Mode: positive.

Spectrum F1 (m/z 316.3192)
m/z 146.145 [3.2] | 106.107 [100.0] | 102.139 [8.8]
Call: Tentative composition C19H42NO2+. This scan alone may not settle the call. Much of the strong signal is not assigned to this ion. tR 11.2 min.

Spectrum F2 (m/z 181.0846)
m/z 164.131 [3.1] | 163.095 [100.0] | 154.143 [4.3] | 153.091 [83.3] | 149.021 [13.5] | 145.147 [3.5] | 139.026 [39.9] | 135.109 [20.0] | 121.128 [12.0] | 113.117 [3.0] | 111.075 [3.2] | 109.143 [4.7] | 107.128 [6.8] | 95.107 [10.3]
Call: Tentative composition C10H13O3+. This scan alone may not settle the call. Much of the strong signal is not assigned to this ion. tR 11.1 min.

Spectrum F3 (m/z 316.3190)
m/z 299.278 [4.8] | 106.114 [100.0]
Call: Tentative composition C19H42NO2+. This scan alone may not settle the call. Much of the strong signal is not assigned to this ion. tR 11.1 min.

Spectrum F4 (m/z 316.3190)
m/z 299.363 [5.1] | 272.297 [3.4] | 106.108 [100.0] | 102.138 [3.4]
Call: Tentative composition C19H42NO2+. This scan alone may not settle the call. Much of the strong signal is not assigned to this ion. tR 11.1 min.

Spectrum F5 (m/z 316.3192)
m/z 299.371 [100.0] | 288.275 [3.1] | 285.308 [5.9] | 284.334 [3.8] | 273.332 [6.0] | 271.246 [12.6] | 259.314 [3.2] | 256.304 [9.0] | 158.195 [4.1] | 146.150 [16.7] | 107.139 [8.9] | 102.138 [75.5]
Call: Tentative composition C19H42NO2+. This scan alone may not settle the call. Much of the strong signal is not assigned to this ion. tR 11.2 min.

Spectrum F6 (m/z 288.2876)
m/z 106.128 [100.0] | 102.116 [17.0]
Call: Tentative composition C17H38NO2+. This scan alone may not settle the call. Much of the strong signal is not assigned to this ion. tR 11.1 min.

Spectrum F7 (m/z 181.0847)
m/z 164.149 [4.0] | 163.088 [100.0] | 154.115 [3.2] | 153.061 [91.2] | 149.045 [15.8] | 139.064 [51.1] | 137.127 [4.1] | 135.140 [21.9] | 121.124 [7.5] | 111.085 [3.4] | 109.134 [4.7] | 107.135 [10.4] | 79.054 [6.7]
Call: Tentative composition C10H13O3+. This scan alone may not settle the call. Much of the strong signal is not assigned to this ion. tR 11.1 min.

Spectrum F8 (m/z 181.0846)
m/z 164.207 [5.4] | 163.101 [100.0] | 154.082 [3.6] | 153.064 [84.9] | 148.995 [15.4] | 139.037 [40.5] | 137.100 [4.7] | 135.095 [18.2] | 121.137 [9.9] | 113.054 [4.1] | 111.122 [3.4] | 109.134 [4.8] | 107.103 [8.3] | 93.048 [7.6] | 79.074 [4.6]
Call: Tentative composition C10H13O3+. This scan alone may not settle the call. Much of the strong signal is not assigned to this ion. tR 11.1 min.

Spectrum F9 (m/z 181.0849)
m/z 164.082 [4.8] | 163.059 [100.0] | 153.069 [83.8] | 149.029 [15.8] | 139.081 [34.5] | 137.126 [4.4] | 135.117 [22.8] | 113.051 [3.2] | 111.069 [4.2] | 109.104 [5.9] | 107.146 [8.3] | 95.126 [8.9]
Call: Tentative composition C10H13O3+. This scan alone may not settle the call. Much of the strong signal is not assigned to this ion. tR 11.2 min.

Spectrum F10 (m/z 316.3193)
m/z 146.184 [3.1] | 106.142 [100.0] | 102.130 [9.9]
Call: Tentative composition C19H42NO2+. This scan alone may not settle the call. Much of the strong signal is not assigned to this ion. tR 11.2 min.

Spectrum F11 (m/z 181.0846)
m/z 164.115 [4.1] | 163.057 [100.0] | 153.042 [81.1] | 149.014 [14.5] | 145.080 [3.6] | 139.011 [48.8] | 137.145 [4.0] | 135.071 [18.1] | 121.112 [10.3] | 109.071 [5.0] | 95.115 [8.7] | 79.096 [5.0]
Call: Tentative composition C10H13O3+. This scan alone may not settle the call. Much of the strong signal is not assigned to this ion. tR 11.1 min.

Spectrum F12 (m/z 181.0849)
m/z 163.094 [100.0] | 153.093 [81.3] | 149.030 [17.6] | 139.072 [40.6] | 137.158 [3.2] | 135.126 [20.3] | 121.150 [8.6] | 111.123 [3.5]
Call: Tentative composition C10H13O3+. This scan alone may not settle the call. Much of the strong signal is not assigned to this ion. tR 11.2 min.

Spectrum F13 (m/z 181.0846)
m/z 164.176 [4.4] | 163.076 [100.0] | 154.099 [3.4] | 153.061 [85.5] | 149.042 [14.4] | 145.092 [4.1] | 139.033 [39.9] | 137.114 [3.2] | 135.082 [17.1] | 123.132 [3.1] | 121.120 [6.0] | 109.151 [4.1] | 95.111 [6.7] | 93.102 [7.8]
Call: Tentative composition C10H13O3+. This scan alone may not settle the call. Much of the strong signal is not assigned to this ion. tR 11.1 min.

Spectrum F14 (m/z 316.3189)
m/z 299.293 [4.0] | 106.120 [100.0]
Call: Tentative composition C19H42NO2+. This scan alone may not settle the call. Much of the strong signal is not assigned to this ion. tR 11.1 min.

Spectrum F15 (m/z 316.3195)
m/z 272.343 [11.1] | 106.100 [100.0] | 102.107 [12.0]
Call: Tentative composition C19H42NO2+. This scan alone may not settle the call. Much of the strong signal is not assigned to this ion. tR 11.2 min.

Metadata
Species: Homo sapiens
Instrument: LTQ Orbitrap Velos (Thermo Scientific)
Preparation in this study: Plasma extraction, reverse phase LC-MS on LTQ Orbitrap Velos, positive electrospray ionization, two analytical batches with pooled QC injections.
Material: maternal plasma
Project: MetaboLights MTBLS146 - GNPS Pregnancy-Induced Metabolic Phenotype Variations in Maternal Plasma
